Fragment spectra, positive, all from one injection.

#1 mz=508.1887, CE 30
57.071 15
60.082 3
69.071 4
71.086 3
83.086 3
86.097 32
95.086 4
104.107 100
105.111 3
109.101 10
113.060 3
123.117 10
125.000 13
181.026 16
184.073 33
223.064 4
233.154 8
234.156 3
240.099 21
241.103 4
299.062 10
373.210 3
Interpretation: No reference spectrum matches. No confident formula. Low-mass fragments fit 109.101 C8H13+, 104.107 C5H14NO+, 86.097 C5H12N+. Often a marker: 104.107 (choline); isomers are possible. The spectrum may be mixed. Eluted at 11.7 min.

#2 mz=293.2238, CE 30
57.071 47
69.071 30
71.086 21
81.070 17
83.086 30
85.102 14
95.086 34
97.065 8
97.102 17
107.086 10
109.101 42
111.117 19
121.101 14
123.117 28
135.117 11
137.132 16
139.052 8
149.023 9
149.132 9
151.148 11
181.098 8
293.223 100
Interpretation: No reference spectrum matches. No confident formula. Low-mass fragments fit 149.132 C11H17+, 137.132 C10H17+, 135.117 C10H15+, 121.101 C9H13+, 111.117 C8H15+, 109.101 C8H13+, 107.086 C8H11+, 97.102 C7H13+, 97.065 C6H9O+, 95.086 C7H11+, 85.102 C6H13+, 83.086 C6H11+, 81.070 C6H9+, 71.086 C5H11+, 69.071 C5H9+. Eluted at 11.8 min.

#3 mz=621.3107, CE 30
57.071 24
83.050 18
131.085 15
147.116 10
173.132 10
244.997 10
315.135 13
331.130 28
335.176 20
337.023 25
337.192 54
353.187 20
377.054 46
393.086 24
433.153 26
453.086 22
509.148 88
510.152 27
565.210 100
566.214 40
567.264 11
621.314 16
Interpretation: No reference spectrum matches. No confident formula. Low-mass fragments fit 173.132 C13H17+, 131.085 C10H11+, 83.050 C5H7O+. The spectrum may be mixed. Eluted at 11.8 min.

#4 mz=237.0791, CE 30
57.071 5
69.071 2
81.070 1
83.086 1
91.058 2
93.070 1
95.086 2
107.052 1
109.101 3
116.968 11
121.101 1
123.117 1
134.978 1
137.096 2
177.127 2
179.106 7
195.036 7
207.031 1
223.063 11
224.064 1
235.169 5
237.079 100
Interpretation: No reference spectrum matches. No confident formula. Low-mass fragments fit 121.101 C9H13+, 109.101 C8H13+, 95.086 C7H11+, 93.070 C7H9+, 83.086 C6H11+, 81.070 C6H9+, 69.071 C5H9+. Eluted at 11.8 min.

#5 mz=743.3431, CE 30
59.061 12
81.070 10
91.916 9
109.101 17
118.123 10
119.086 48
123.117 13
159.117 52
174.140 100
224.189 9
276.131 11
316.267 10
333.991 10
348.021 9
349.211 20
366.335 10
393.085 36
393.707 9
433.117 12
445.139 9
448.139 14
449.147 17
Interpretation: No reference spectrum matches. No confident formula. Low-mass fragments fit 159.117 C12H15+, 119.086 C9H11+, 118.123 C6H16NO+, 109.101 C8H13+, 81.070 C6H9+. Eluted at 11.8 min.

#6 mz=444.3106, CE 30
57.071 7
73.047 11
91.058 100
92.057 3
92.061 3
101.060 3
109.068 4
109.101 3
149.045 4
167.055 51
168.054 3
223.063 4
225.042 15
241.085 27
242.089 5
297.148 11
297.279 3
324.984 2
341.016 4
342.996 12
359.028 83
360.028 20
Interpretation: Reads as siloxane background ion. Confidence 0.95. Eluted at 11.8 min.

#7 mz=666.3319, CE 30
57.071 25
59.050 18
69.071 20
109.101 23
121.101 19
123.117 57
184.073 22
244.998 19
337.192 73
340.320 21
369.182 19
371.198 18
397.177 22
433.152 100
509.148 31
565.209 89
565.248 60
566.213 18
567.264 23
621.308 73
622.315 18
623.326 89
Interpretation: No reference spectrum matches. No confident formula. Losses from the precursor: HNCO to 623.326. Low-mass fragments fit 121.101 C9H13+, 109.101 C8H13+, 69.071 C5H9+. Eluted at 11.8 min.

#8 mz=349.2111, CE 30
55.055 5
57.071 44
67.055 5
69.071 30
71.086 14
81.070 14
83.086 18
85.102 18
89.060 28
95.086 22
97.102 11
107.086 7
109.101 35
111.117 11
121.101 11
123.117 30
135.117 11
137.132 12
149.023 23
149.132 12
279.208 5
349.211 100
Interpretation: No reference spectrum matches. No confident formula. Low-mass fragments fit 149.132 C11H17+, 137.132 C10H17+, 135.117 C10H15+, 121.101 C9H13+, 111.117 C8H15+, 109.101 C8H13+, 107.086 C8H11+, 97.102 C7H13+, 95.086 C7H11+, 89.060 C4H9O2+, 85.102 C6H13+, 83.086 C6H11+, 81.070 C6H9+, 71.086 C5H11+, 69.071 C5H9+, 67.055 C5H7+. Often a marker: 89.060 (polyethylene glycol unit); isomers are possible. Eluted at 11.8 min.

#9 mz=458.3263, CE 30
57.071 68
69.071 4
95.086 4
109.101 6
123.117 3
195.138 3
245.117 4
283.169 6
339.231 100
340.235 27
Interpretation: Ion formula probably C28H44NO4+. Confidence 0.51. Eluted at 11.8 min.
Assigned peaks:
57.071 C4H9+
69.071 C5H9+
109.101 C8H13+
283.169 C19H23O2+ (loss of C9H21NO2)
339.231 C23H31O2+ (loss of C5H13NO2)

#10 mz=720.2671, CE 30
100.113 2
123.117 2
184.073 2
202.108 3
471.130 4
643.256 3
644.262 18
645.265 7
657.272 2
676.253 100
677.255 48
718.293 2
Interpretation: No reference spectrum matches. No confident formula. Eluted at 11.8 min.

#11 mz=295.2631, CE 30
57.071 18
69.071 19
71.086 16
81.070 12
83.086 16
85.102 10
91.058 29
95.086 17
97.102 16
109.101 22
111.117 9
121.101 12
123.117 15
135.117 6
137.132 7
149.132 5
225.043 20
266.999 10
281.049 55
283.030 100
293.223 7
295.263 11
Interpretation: Composition C19H35O2+; not identified further. Some main peaks are unassigned, so the spectrum may be mixed. Eluted at 11.8 min.

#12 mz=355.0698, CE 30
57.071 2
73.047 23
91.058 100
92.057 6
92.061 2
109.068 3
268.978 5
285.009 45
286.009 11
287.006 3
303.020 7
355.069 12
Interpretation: Reads as siloxane background ion. Confidence 0.95. Eluted at 11.8 min.

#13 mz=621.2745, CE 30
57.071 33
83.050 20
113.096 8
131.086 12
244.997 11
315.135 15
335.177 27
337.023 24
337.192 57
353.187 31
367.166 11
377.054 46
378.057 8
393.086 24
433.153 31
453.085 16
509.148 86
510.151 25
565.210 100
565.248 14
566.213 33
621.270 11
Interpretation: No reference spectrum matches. No confident formula. Low-mass fragments fit 131.086 C10H11+, 113.096 C7H13O+, 83.050 C5H7O+. Eluted at 11.8 min.

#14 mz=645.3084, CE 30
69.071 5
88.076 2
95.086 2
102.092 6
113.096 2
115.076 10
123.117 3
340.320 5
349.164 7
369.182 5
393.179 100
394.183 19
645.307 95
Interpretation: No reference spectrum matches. No confident formula. Low-mass fragments fit 115.076 C6H11O2+, 102.092 C5H12NO+. Eluted at 11.8 min.

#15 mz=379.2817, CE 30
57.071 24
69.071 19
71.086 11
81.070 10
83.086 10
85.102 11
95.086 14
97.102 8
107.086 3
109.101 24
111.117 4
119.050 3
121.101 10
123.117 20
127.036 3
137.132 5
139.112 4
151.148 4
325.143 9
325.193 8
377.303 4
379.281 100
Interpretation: C21H40NaO4+; most likely C21H40O4 as [M+Na]+. No structure assigned. Confidence 0.83. Eluted at 11.8 min.
Assigned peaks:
57.071 C4H9+
69.071 C5H9+
71.086 C5H11+
81.070 C6H9+
83.086 C6H11+
85.102 C6H13+
95.086 C7H11+
97.102 C7H13+
107.086 C8H11+
109.101 C8H13+
111.117 C8H15+
119.050 C8H7O+
121.101 C9H13+
127.036 C4H8NaO3+
137.132 C10H17+
139.112 C9H15O+
151.148 C11H19+
379.281 C21H40NaO4+ precursor

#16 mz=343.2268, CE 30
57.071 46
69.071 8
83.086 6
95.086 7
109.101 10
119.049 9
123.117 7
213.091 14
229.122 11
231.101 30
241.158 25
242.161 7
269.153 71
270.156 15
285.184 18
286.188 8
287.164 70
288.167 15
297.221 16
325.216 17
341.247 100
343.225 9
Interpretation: C22H31O3+; most likely C22H30O3 as [M+H]+. No structure assigned. Eluted at 11.8 min.

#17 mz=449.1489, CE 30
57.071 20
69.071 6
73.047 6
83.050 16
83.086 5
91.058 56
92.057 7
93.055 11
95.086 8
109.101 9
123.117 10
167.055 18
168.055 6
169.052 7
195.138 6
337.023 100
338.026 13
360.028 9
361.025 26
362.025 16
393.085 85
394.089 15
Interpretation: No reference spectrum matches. No confident formula. Low-mass fragments fit 109.101 C8H13+, 95.086 C7H11+, 93.055 C3H9O3+, 83.086 C6H11+, 83.050 C5H7O+, 69.071 C5H9+. The spectrum may be mixed. Eluted at 11.9 min.

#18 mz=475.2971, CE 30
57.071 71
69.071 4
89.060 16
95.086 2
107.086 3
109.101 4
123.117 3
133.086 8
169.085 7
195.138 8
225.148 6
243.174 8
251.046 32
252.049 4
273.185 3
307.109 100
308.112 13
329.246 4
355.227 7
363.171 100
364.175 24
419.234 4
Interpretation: C28H44O4P+; most likely C28H43O4P as [M+H]+. No structure assigned. Eluted at 11.9 min.

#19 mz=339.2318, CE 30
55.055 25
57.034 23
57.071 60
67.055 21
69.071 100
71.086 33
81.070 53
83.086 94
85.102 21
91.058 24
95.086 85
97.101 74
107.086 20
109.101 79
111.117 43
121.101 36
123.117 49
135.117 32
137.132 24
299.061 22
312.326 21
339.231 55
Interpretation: Ion formula probably C23H31O2+. This spectrum alone may not be enough to confirm it. Confidence 0.59. The spectrum may be mixed. Eluted at 11.9 min.
Assigned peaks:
55.055 C4H7+
57.034 C3H5O+
57.071 C4H9+
67.055 C5H7+
69.071 C5H9+
71.086 C5H11+
81.070 C6H9+
83.086 C6H11+
85.102 C6H13+
95.086 C7H11+
97.101 C7H13+
107.086 C8H11+
109.101 C8H13+
111.117 C8H15+
121.101 C9H13+
135.117 C10H15+
137.132 C10H17+
339.231 C23H31O2+ precursor

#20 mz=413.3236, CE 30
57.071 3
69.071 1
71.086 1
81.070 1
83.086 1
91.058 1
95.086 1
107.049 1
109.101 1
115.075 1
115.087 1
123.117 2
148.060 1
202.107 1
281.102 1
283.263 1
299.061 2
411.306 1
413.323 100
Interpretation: [M+Na]+ of C22H46O5; a weak lead is 3-(3-hexadecoxy-2-hydroxypropoxy)propane-1,2-diol, CCCCCCCCCCCCCCCCOCC(O)COCC(O)CO or something close to it. Likely class: Glycerolipids. Another ion of the same compound would help confirm this. Confidence 0.52. Eluted at 11.9 min.
Assigned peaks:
57.071 C4H9+
69.071 C5H9+
71.086 C5H11+
81.070 C6H9+
83.086 C6H11+
95.086 C7H11+
107.049 C7H7O+
109.101 C8H13+
115.075 C6H11O2+
283.263 C18H35O2+ (loss of C4H11NaO3)
413.323 C22H46NaO5+ precursor

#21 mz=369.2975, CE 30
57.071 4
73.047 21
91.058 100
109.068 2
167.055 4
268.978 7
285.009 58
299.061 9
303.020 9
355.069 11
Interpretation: Reads as siloxane background ion. Confidence 0.95. Eluted at 11.9 min.

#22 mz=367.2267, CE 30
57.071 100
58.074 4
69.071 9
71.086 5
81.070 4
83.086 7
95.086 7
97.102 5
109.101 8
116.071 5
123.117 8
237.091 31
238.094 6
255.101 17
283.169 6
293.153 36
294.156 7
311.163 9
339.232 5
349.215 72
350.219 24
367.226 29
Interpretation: Composition C24H31O3+; not identified further. Eluted at 11.9 min.

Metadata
Organism or sample type: Cricetulus griseus
Instrument: Thermo Q Exactive Orbitrap
This injection: material: Golgi membrane from CHO cells; extract: acidified chloroform/methanol (1:2); Golgi membrane sample; chromatography: Reversed phase; ACQUITY BEH C8 column (2.1 × 100 mm, 1.7 µm)
Study: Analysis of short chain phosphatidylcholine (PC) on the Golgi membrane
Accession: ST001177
